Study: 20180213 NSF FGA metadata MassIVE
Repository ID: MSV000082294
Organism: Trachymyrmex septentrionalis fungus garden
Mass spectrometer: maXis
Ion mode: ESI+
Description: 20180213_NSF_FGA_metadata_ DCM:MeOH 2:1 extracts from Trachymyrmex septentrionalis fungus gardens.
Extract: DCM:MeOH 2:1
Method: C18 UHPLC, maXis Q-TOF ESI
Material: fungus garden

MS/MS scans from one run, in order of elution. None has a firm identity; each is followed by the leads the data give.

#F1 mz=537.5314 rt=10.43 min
MZ=115.960 height=190
MZ=137.114 height=345
MZ=239.240 height=228
MZ=268.256 height=269
MZ=281.297 height=1023
MZ=282.280 height=10000 annotation=C18H36NO+
MZ=283.279 height=2316
MZ=284.285 height=177
MZ=285.305 height=269
MZ=294.276 height=209
MZ=295.322 height=247
MZ=299.228 height=174
MZ=299.307 height=1299 annotation=C18H39N2O+
MZ=299.360 height=162
MZ=300.320 height=212
MZ=310.315 height=507
MZ=318.792 height=215
MZ=363.747 height=238
MZ=392.907 height=196
MZ=396.440 height=187
MZ=401.004 height=158
MZ=408.788 height=364
MZ=434.109 height=184
MZ=450.957 height=222
MZ=453.771 height=206
MZ=454.980 height=168
MZ=456.482 height=158
MZ=473.252 height=171
Tentatively N-[2-(hexadecanoylamino)ethyl]hexadecanamide, CCCCCCCCCCCCCCCC(=O)NCCNC(=O)CCCCCCCCCCCCCCC or a related isomer (C34H68N2O2, [M+H]+). Class: Fatty Acyls. This scan alone may not settle the call.
Chance of each structure for C34H68N2O2 [M+H]+: N-[2-(hexadecanoylamino)ethyl]hexadecanamide, CCCCCCCCCCCCCCCC(=O)NCCNC(=O)CCCCCCCCCCCCCCC (59%); something else (41%)

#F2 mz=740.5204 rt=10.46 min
MZ=120.965 height=3459
MZ=122.973 height=605
MZ=164.007 height=10000 annotation=C2H8NNaO4P+
MZ=179.167 height=605
MZ=183.173 height=653 annotation=C12H23O+
MZ=195.004 height=1548
MZ=251.219 height=626
MZ=265.248 height=729 annotation=C16H34NaO+
MZ=416.223 height=653
MZ=442.240 height=1224
MZ=577.509 height=3645
MZ=578.514 height=1493
MZ=579.521 height=640
MZ=597.461 height=928
MZ=599.397 height=653
MZ=599.495 height=3267
MZ=600.505 height=2834 annotation=C33H72NNaO4P+
MZ=601.518 height=764
MZ=603.528 height=701
MZ=607.050 height=681
MZ=619.378 height=605
MZ=697.455 height=2290
MZ=697.498 height=3267
MZ=698.476 height=688 annotation=C36H70NNaO8P+
MZ=737.463 height=1011
MZ=737.498 height=605
MZ=738.500 height=612
MZ=740.518 height=4678 annotation=precursor
Probably PE 34:1, C39H76NO8P, as [M+Na]+.

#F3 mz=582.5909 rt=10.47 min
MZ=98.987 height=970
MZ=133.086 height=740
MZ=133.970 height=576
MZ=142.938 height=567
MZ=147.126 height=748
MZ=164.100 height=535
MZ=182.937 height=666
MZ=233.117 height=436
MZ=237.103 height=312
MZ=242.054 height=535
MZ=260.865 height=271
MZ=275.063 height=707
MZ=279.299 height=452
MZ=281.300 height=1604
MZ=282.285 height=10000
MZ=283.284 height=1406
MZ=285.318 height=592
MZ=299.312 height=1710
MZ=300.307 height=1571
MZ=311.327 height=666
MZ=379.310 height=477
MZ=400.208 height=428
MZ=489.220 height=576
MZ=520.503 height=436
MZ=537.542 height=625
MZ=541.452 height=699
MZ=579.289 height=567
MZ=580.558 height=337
Best ion formula, uncertain: C36H76N3O2+. This scan alone may not settle the call. Much of the strong signal is not assigned to this ion.

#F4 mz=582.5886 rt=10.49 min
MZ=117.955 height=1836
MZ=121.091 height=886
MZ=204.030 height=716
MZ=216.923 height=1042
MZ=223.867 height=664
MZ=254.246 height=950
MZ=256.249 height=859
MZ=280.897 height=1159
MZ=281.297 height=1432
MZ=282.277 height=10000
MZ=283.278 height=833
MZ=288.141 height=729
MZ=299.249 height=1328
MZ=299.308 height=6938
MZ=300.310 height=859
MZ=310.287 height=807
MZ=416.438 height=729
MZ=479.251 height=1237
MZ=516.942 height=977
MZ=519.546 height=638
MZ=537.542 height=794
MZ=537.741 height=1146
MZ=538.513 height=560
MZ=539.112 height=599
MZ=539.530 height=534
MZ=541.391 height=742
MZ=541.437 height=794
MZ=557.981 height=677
Best ion formula, uncertain: C36H76N3O2+. This scan alone may not settle the call.

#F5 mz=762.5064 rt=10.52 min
MZ=101.070 height=7837
MZ=102.128 height=5714 annotation=C6H16N+
MZ=120.968 height=4571 annotation=C2H2O4P+
MZ=164.005 height=3918
MZ=167.978 height=5510
MZ=185.996 height=3265 annotation=C6H5NO4P+
MZ=195.001 height=4531
MZ=198.965 height=4612
MZ=243.052 height=3388
MZ=279.135 height=4082
MZ=297.173 height=4490
MZ=301.209 height=3184
MZ=308.174 height=3714
MZ=373.246 height=3388
MZ=402.239 height=3224
MZ=413.212 height=3918
MZ=441.221 height=10000
MZ=458.245 height=3143 annotation=C24H38NNaO4P+
MZ=480.174 height=3388 annotation=C21H32NNaO8P+
MZ=480.249 height=3592
MZ=496.346 height=3184
MZ=559.530 height=3388
MZ=577.515 height=5265
MZ=632.456 height=3347
MZ=697.297 height=3551
MZ=720.455 height=3347 annotation=C38H68NNaO8P+
MZ=760.457 height=3306
MZ=760.558 height=5959
Best ion formula, uncertain: C41H74NNaO8P+. This scan alone may not settle the call.

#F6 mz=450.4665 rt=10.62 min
MZ=100.068 height=429
MZ=140.128 height=593
MZ=155.097 height=803
MZ=263.080 height=584
MZ=326.329 height=292
MZ=368.388 height=10000 annotation=C24H50NO+
MZ=368.455 height=730
MZ=369.387 height=5107
MZ=370.412 height=1141
MZ=372.986 height=675
MZ=389.248 height=894
MZ=390.294 height=803
MZ=411.046 height=684
MZ=432.963 height=748
MZ=443.150 height=484
MZ=448.373 height=319
Ion C30H60NO+, likely [M+H]+ of C30H59NO; structure open. Class: Fatty Acyls. This scan alone may not settle the call.

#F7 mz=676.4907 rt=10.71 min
MZ=109.096 height=896
MZ=115.066 height=1620
MZ=133.109 height=1730
MZ=167.985 height=1510
MZ=225.231 height=1163
MZ=257.137 height=1368 annotation=C13H21O5+
MZ=268.247 height=928
MZ=291.291 height=1383
MZ=294.297 height=755
MZ=299.284 height=1556
MZ=394.246 height=1179
MZ=474.176 height=676
MZ=501.480 height=1257
MZ=505.034 height=676
MZ=510.493 height=849
MZ=532.448 height=1620 annotation=C30H63NO4P+
MZ=535.337 height=1132 annotation=C27H52O8P+
MZ=535.481 height=10000 annotation=C31H68O4P+
MZ=536.480 height=5376 annotation=C30H67NO4P+
MZ=539.476 height=865
MZ=578.480 height=1305 annotation=C35H64NO5+
MZ=589.494 height=1132 annotation=C34H70O5P+
MZ=602.468 height=849
MZ=621.745 height=1257
MZ=629.456 height=1368 annotation=C35H66O7P+
MZ=637.426 height=645
MZ=673.446 height=1399
MZ=674.683 height=1541
Probably PE 31:1, C36H70NO8P, as [M+H]+.

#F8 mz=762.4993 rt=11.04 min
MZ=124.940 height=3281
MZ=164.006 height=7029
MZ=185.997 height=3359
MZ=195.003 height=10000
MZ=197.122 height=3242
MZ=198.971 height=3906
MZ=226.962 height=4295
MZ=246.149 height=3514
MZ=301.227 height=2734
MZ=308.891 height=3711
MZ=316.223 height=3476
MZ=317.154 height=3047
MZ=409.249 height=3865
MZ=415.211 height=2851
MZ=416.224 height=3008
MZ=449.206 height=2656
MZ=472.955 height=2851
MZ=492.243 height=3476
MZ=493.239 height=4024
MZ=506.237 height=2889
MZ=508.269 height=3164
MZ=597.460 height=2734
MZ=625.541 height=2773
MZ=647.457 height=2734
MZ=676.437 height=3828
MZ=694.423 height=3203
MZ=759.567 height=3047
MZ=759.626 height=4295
Best ion formula, uncertain: C41H74NNaO8P+. This ion alone may not settle the call.
